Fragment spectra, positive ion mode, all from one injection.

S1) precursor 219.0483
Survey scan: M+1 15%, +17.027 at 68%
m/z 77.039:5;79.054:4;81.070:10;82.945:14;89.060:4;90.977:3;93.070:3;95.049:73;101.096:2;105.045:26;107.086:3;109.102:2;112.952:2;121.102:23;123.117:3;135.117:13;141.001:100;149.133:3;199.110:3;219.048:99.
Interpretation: [M+H]+ of C12H10O2S, probably Diphenylsulfone, O=S(=O)(c1ccccc1)c1ccccc1. Estimated probability 0.86. tR 119 s. Energy setting: 30.
Fragment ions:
- 77.039 C6H5+ phenyl
- 95.049 C6H7O+
- 141.001 C6H5O2S+ (C6H6 lost)
- 219.048 C12H11O2S+ precursor
Structure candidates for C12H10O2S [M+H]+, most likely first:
- Diphenylsulfone, O=S(=O)(c1ccccc1)c1ccccc1: 86%
- other: 14%

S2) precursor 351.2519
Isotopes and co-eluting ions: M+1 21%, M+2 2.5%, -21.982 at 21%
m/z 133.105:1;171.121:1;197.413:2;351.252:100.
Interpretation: The ion is C19H36NaO4+. This ion alone may not settle the call. tR 121 s. Energy setting: 30.

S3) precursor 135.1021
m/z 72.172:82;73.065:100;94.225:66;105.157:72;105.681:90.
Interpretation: The ion is C6H15O3+. This scan alone may not settle the call. Some main peaks are unassigned, so the spectrum may be mixed. tR 108 s. Energy setting: 30.

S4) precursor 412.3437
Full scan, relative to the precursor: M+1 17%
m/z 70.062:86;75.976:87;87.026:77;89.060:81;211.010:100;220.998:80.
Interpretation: The ion is C24H46NO4+. This scan alone may not settle the call. Some main peaks are unassigned, so the spectrum may be mixed. tR 114 s. Energy setting: 30.

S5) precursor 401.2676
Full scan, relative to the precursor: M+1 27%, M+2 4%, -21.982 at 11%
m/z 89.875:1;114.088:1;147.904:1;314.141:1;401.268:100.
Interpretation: The ion is C23H38NaO4+. This ion alone may not settle the call. tR 128 s. Energy setting: 30.

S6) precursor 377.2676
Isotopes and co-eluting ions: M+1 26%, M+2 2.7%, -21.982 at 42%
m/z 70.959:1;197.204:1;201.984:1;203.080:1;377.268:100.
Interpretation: The ion is C21H38NaO4+. This ion alone may not settle the call. tR 129 s. Energy setting: 30.

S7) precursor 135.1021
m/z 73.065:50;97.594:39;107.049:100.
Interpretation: The ion is C6H15O3+. This scan alone may not settle the call. Some main peaks are unassigned, so the spectrum may be mixed. tR 124 s. Energy setting: 30.

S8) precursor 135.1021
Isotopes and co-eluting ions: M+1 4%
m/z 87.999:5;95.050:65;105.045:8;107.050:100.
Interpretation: The ion is C6H15O3+. This scan alone may not settle the call. Some main peaks are unassigned, so the spectrum may be mixed. tR 115 s. Energy setting: 30.

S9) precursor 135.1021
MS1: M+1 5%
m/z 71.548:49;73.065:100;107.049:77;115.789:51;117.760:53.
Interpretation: The ion is C6H15O3+. This scan alone may not settle the call. Some main peaks are unassigned, so the spectrum may be mixed. tR 121 s. Energy setting: 30.

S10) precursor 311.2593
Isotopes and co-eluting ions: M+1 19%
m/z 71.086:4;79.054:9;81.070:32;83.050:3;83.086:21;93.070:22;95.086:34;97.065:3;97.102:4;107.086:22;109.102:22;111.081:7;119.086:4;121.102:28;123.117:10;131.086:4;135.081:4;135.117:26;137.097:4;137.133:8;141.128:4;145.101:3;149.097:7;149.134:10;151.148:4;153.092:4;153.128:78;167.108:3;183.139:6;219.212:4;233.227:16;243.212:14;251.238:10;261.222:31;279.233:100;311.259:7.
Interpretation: Probably FA 18:2;O methyl ester, C19H34O3, as [M+H]+. Estimated probability 0.79. tR 136 s. Energy setting: 30.
Fragment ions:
- 79.054 C6H7+
- 81.070 C6H9+
- 83.086 C6H11+
- 93.070 C7H9+
- 95.086 C7H11+
- 97.102 C7H13+
- 107.086 C8H11+
- 109.102 C8H13+
- 111.081 C7H11O+
- 121.102 C9H13+
- 123.117 C9H15+
- 135.081 C9H11O+
- 135.117 C10H15+
- 137.133 C10H17+
- 149.097 C10H13O+
- 149.134 C11H17+
- 153.128 C10H17O+
- 183.139 C11H19O2+
- 233.227 C17H29+ (C2H6O3 lost)
- 243.212 C18H27+ (CH8O3 lost)
- 251.238 C17H31O+ (C2H4O2 lost)
- 261.222 C18H29O+ (CH6O2 lost)
- 279.233 C18H31O2+ (CH4O lost)
- 311.259 C19H35O3+ precursor

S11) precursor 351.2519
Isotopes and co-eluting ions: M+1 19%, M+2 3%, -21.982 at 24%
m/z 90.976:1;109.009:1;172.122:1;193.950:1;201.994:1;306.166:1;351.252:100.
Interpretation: The ion is C19H36NaO4+. This ion alone may not settle the call. tR 114 s. Energy setting: 30.

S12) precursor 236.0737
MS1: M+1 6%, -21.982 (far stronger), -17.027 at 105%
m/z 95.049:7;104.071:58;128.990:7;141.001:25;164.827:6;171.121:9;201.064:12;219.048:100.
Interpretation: Small ions: 104.071 C4H10NO2+, 95.049 C6H7O+. tR 123 s. Energy setting: 30.

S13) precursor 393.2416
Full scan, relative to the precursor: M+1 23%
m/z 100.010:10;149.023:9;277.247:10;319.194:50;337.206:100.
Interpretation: The ion is C21H38KO4+. This ion alone may not settle the call. Some main peaks are unassigned, so the spectrum may be mixed. tR 127 s. Energy setting: 30.

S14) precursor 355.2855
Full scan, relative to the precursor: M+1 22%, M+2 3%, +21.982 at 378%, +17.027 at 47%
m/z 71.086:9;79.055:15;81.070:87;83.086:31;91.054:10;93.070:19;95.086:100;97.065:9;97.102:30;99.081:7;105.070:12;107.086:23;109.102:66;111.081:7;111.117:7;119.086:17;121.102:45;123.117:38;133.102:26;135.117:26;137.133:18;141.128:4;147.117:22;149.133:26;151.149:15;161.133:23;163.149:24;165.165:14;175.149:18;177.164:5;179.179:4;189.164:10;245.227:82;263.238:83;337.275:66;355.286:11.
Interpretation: Likely formula C21H38O4 ([M+H]+, ion C21H39O4+). Estimated probability 0.96. tR 127 s. Energy setting: 30.
Fragment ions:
- 71.086 C5H11+
- 79.055 C6H7+
- 81.070 C6H9+
- 83.086 C6H11+
- 91.054 C7H7+
- 93.070 C7H9+
- 95.086 C7H11+
- 97.065 C6H9O+
- 97.102 C7H13+
- 99.081 C6H11O+
- 105.070 C8H9+
- 107.086 C8H11+
- 109.102 C8H13+
- 111.081 C7H11O+
- 111.117 C8H15+
- 119.086 C9H11+
- 121.102 C9H13+
- 123.117 C9H15+
- 133.102 C10H13+
- 135.117 C10H15+
- 137.133 C10H17+
- 147.117 C11H15+
- 149.133 C11H17+
- 151.149 C11H19+
- 161.133 C12H17+
- 163.149 C12H19+
- 165.165 C12H21+
- 175.149 C13H19+
- 177.164 C13H21+
- 179.179 C13H23+
- 189.164 C14H21+
- 245.227 C18H29+
- 263.238 C18H31O+ (C3H8O3 lost)
- 337.275 C21H37O3+ (H2O lost)
- 355.286 C21H39O4+ precursor

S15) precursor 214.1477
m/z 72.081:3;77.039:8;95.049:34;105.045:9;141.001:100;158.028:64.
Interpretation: Unassigned. The spectrum may be mixed. tR 122 s. Energy setting: 30.

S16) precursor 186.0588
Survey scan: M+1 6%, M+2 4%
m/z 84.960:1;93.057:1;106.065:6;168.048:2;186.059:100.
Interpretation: Tentative composition C8H12NO2S+. This spectrum alone may not be enough to confirm it. Estimated probability 0.73. tR 122 s. Energy setting: 30.
Fragment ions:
- 93.057 C6H7N+•
- 106.065 C7H8N+ (CH4O2S lost)
- 168.048 C8H10NOS+ (H2O lost)
- 186.059 C8H12NO2S+ precursor

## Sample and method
Sample origin: Homo sapiens
MS platform: Thermo Q Exactive Plus Orbitrap
Run details: method: CSH, positive mode; material: jejunum lumen supernatant; time: time point 8; factor: Time point 8
Project: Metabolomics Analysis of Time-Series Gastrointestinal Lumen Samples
